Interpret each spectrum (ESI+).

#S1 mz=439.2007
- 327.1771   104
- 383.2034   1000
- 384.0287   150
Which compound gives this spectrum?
Ion formula probably C26H32O4P+. This scan alone may not settle the call. Some main peaks are unassigned, so the spectrum may be mixed. RT = 47.5 min

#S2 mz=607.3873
- 327.0767   53 C18H16O4P+
- 383.1389   332 C22H24O4P+
- 439.2017   907 C26H32O4P+
- 495.2636   1000 C30H40O4P+
- 551.3248   35
Identity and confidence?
C38H56O4P+; most likely C38H55O4P as [M+H]+. No structure assigned. RT = 48.1 min.
Candidates for C38H55O4P [M+H]+, with the chance of each: CC(C)(C)c1ccc(OP(=O)(Oc2ccc(C(C)(C)C)cc2C(C)(C)C)Oc2ccc(C(C)(C)C)cc2C(C)(C)C)cc1 (in silico) (16%); (2-tert-butylphenyl) bis(2,4-ditert-butylphenyl) phosphate, CC(C)(C)c1ccc(OP(=O)(Oc2ccccc2C(C)(C)C)Oc2ccc(C(C)(C)C)cc2C(C)(C)C)c(C(C)(C)C)c1 (4%); other (80%)

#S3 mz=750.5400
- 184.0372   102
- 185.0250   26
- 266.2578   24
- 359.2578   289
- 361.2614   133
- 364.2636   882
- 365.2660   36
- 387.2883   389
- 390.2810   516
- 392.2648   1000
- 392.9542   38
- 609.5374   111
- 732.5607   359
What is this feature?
Ion formula C43H77NO7P+; adduct and structure open. RT = 46.3 min

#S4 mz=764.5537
- 184.0084   79
- 185.0104   28
- 186.0037   25
- 280.2954   24
- 361.2540   26
- 378.2620   1000 C22H36NO4+
- 387.2734   457
- 404.2814   103
- 623.5456   115
- 746.5744   157
What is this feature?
Ion formula probably C44H79NO7P+. This scan alone may not settle the call. RT = 46.5 min

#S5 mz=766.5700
- 184.0366   414 C4H11NO5P+
- 378.2774   32
- 379.2508   37
- 380.2735   21
- 526.3469   44
- 583.5521   21
- 625.5580   1000
- 707.5198   895 C41H74NO6P+•
- 708.2051   35
- 723.5199   84
What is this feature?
Ion formula probably C44H81NO7P+. This scan alone may not settle the call. RT = 47.2 min

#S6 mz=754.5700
- 91.0539   249 C7H7+
- 93.0696   204 C7H9+
- 95.0851   392 C7H11+
- 105.0694   204 C8H9+
- 107.0852   226 C8H11+
- 109.1008   141 C8H13+
- 117.0695   139 C9H9+
- 119.0852   408 C9H11+
- 120.0885   190
- 121.1007   318 C9H13+
- 129.0541   326 C6H9O3+
- 131.0851   200 C10H11+
- 133.1006   316 C10H13+
- 145.1008   146 C11H13+
- 146.9814   185
- 147.1160   133 C11H15+
- 184.0726   1000 C5H15NO4P+
- 203.1784   242 C15H23+
- 204.1820   298
- 294.3142   388 C20H40N+
- 295.3176   609
- 296.3206   238
- 361.2722   465 C23H37O3+
- 362.2755   789
- 363.2784   480
- 392.2903   413 C20H43NO4P+
- 393.2940   622
- 394.2968   317
Annotation?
Ion formula probably C43H81NO7P+. This scan alone may not settle the call. RT = 48.7 min

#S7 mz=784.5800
- 184.0121   1000
- 184.9966   58
- 600.5099   44
- 601.5282   23
- 723.5543   25
- 724.5361   263 C42H77O7P+•
- 725.5229   125
Which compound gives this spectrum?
Ion formula probably C44H83NO8P+. This scan alone may not settle the call. RT = 46.2 min

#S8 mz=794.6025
- 184.0520   1000
- 508.4072   29
- 526.3613   109
- 653.5583   291 C40H78O4P+
- 735.5718   92
Which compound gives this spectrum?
A weak lead: PC 38:3, C46H86NO8P, [M+H-H2O]+. RT = 47.7 min

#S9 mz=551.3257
- 327.0771   45 C18H16O4P+
- 383.1392   288 C22H24O4P+
- 439.2020   841 C26H32O4P+
- 495.2640   1000 C30H40O4P+
- 551.3276   23 precursor
What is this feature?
[M+H]+ of C34H47O4P; a weak lead is bis(2,4-ditert-butylphenyl) phenyl phosphate, CC(C)(C)c1ccc(OP(=O)(Oc2ccccc2)Oc2ccc(C(C)(C)C)cc2C(C)(C)C)c(C(C)(C)C)c1 or something close to it. RT = 48.3 min.
Candidates for C34H47O4P [M+H]+, with the chance of each: bis(2,4-ditert-butylphenyl) phenyl phosphate, CC(C)(C)c1ccc(OP(=O)(Oc2ccccc2)Oc2ccc(C(C)(C)C)cc2C(C)(C)C)c(C(C)(C)C)c1 (34%); other (66%)

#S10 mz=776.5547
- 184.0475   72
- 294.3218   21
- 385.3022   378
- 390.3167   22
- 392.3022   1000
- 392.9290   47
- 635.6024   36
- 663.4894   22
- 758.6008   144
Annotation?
Ion formula probably C45H79NO7P+. This scan alone may not settle the call. RT = 47.5 min

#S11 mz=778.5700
- 361.2705   30
- 364.2435   266
- 385.2627   119
- 386.2719   225
- 387.2748   223 C24H37NO3+•
- 389.3027   242 C25H41O3+
- 390.2757   610 C20H41NO4P+
- 391.4111   23
- 392.2877   577
- 393.2844   622
- 394.2928   317 C23H40NO4+
- 415.3010   144
- 418.3013   149
- 637.5676   1000 C40H78O3P+
- 760.6003   329
Best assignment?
A weak lead: PE 40:4, C45H82NO8P, [M+H-H2O]+. This scan alone may not settle the call. RT = 48.3 min

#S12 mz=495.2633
- 327.0774   155 C18H16O4P+
- 383.1396   587 C22H24O4P+
- 384.1429   40
- 439.2024   1000 C26H32O4P+
- 440.2063   87
- 495.2644   640 precursor
Annotation?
[M+H]+ of C30H39O4P; a weak lead is tris(4-tert-butylphenyl) phosphate, CC(C)(C)c1ccc(OP(=O)(Oc2ccc(C(C)(C)C)cc2)Oc2ccc(C(C)(C)C)cc2)cc1 or something close to it. RT = 48.4 min.
Candidates for C30H39O4P [M+H]+, with the chance of each: tris(4-tert-butylphenyl) phosphate, CC(C)(C)c1ccc(OP(=O)(Oc2ccc(C(C)(C)C)cc2)Oc2ccc(C(C)(C)C)cc2)cc1 (33%); Tris(tert-butylphenyl) phosphate, CC(C)(C)c1ccccc1OP(=O)(Oc1ccccc1C(C)(C)C)Oc1ccccc1C(C)(C)C (9%); tris[4-(2-methylpropyl)phenyl] phosphate, CC(C)Cc1ccc(OP(=O)(Oc2ccc(CC(C)C)cc2)Oc2ccc(CC(C)C)cc2)cc1 (6%); other (52%)

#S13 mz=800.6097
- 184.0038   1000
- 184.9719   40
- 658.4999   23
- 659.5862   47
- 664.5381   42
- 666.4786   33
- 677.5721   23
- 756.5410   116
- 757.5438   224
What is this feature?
Ion formula probably C45H87NO8P+. This scan alone may not settle the call. RT = 48.2 min

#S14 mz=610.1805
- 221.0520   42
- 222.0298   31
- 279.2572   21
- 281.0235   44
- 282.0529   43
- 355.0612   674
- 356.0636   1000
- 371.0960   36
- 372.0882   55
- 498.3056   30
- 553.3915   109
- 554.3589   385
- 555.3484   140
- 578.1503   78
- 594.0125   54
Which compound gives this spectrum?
Likely siloxane background ion. This scan alone may not settle the call. RT = 47.5 min

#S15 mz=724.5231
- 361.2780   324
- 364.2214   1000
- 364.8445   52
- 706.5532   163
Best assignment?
Ion formula probably C41H75NO7P+. This scan alone may not settle the call. RT = 47.3 min

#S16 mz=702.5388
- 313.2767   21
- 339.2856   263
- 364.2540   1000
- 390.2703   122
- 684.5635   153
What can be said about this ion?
Ion formula C39H77NO7P+; adduct and structure open. RT = 47.9 min

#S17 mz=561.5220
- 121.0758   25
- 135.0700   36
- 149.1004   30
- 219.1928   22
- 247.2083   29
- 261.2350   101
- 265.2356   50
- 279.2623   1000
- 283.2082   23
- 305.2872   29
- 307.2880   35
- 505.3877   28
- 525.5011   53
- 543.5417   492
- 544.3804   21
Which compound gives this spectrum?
Ion formula probably C37H69O3+. This scan alone may not settle the call. Some main peaks are unassigned, so the spectrum may be mixed. RT = 48.6 min

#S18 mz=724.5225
- 93.0696   180 C7H9+
- 95.0853   308 C7H11+
- 97.0646   158 C6H9O+
- 105.0695   165 C8H9+
- 107.0854   188 C8H11+
- 109.1008   206 C8H13+
- 119.0852   279 C9H11+
- 120.9658   573
- 121.1008   272 C9H13+
- 129.0542   199 C6H9O3+
- 131.0851   161 C10H11+
- 133.1007   214 C10H13+
- 135.1163   202 C10H15+
- 147.1162   148 C11H15+
- 164.0077   807
- 184.0727   542 C5H15NO4P+
- 185.0767   263
- 186.0769   235
- 203.1788   284 C15H23+
- 266.2835   497 C18H36N+
- 279.2673   380 C19H35O+
- 311.2934   217 C20H39O2+
- 361.2722   1000 C23H37O3+
- 364.2595   708 C18H39NO4P+
- 441.2361   275
- 561.5217   149 C37H69O3+
- 583.5038   236
- 681.4807   431 C39H70O7P+
Annotation?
Ion formula probably C41H75NO7P+. RT = 48.3 min

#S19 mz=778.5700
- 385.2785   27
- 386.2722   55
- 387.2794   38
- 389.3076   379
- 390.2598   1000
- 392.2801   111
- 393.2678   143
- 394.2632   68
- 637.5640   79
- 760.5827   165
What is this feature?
Ion formula probably C45H81NO7P+. RT = 47.3 min

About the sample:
Species: Homo sapiens
MS platform: LTQ Orbitrap Velos
Preparation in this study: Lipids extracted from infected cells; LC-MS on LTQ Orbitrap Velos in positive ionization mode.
Material: cells
Time: 12 h post-infection
Treatment: mock infection
Method: lipidomics, positive ionization, LTQ Orbitrap Velos
Strain: 2B4
Dose: MOI 5
Study: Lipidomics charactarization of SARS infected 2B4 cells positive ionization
